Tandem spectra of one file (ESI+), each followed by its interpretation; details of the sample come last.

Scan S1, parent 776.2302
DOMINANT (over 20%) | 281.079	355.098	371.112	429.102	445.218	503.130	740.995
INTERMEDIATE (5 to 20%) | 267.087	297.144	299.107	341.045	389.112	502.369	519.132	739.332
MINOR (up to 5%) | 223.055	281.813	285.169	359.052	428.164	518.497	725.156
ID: Reads as siloxane background ion. This scan alone may not settle the call. tR 13.8 min.

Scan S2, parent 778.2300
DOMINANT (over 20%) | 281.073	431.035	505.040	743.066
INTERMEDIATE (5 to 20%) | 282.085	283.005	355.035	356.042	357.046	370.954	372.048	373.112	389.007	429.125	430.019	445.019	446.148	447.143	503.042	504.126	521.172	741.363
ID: Reads as siloxane background ion. This scan alone may not settle the call. tR 13.8 min.

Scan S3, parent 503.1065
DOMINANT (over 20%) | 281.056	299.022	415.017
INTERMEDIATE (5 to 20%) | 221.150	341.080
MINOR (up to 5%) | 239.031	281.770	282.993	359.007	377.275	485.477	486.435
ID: Reads as inorganic or metal-containing ion. This scan alone may not settle the call. tR 13.9 min.

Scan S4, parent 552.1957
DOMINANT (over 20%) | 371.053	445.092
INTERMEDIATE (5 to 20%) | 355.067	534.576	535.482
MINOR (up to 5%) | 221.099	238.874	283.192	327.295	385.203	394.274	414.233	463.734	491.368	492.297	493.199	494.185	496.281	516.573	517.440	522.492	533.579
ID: Reads as siloxane background ion. This scan alone may not settle the call. tR 14.1 min.

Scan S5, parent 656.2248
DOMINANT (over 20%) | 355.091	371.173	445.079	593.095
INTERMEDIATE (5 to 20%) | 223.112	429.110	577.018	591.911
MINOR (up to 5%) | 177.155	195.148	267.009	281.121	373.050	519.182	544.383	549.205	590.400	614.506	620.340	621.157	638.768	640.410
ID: Reads as siloxane background ion. This scan alone may not settle the call. tR 14.2 min.

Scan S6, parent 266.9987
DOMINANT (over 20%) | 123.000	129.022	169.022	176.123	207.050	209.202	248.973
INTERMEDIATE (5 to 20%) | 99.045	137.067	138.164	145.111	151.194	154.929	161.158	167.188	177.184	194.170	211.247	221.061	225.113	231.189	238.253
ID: Precursor loses H3PO4 to 169.022. tR 14.2 min.

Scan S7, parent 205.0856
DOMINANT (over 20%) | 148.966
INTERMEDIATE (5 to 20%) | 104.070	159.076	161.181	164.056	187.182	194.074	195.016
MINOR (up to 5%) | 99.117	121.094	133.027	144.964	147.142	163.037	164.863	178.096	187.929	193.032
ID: Tentative composition C12H13O3+. This scan alone may not settle the call. Some main peaks are unassigned, so the spectrum may be mixed. tR 14.3 min.

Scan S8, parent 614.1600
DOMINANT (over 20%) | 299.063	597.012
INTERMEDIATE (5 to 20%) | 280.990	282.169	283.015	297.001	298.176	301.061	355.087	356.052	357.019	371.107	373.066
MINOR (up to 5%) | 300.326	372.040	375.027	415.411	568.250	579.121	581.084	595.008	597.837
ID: Reads as siloxane background ion. This scan alone may not settle the call. tR 14.3 min.

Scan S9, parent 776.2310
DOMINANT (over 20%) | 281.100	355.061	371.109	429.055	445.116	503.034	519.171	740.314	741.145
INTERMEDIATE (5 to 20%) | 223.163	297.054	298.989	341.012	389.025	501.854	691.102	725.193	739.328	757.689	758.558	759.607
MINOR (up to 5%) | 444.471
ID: Reads as siloxane background ion. This scan alone may not settle the call. tR 14.5 min.

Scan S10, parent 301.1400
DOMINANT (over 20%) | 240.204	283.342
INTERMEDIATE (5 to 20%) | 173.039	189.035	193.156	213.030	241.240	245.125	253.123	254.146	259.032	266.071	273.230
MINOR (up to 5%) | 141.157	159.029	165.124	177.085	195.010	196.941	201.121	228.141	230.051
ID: Composition C16H22NaO4+; not identified further. Another ion of the same compound would help confirm this. Some main peaks are unassigned, so the spectrum may be mixed. tR 14.6 min.

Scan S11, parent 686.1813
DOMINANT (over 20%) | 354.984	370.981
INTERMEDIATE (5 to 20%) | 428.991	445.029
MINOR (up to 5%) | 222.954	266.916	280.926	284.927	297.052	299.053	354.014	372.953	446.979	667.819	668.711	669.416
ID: Reads as siloxane background ion. This scan alone may not settle the call. tR 14.7 min.

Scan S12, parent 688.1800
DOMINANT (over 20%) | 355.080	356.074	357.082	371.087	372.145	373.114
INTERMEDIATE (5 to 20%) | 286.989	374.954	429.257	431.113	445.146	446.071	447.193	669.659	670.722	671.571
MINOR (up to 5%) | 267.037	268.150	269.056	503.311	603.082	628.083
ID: Reads as siloxane background ion. This scan alone may not settle the call. tR 14.8 min.

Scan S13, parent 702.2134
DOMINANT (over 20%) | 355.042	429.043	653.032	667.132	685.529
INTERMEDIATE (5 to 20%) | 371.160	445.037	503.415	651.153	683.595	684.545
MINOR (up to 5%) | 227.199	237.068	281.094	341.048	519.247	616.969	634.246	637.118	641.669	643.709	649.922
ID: Reads as siloxane background ion. This scan alone may not settle the call. tR 14.9 min.

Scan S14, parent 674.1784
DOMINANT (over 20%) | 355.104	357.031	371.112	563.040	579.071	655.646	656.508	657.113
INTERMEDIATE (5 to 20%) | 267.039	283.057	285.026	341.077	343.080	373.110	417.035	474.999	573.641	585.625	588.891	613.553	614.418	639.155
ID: Reads as siloxane background ion. This scan alone may not settle the call. tR 15.0 min.

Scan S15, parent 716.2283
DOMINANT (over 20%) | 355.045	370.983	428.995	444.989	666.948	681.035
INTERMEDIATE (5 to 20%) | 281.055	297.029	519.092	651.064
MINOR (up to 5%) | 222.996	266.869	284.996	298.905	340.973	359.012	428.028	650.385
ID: Reads as siloxane background ion. This scan alone may not settle the call. tR 15.1 min.

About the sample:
MS platform: LTQ Velos ETD
Sample: method: LC-MS/MS lipidomics, positive mode; run type: blank
Project: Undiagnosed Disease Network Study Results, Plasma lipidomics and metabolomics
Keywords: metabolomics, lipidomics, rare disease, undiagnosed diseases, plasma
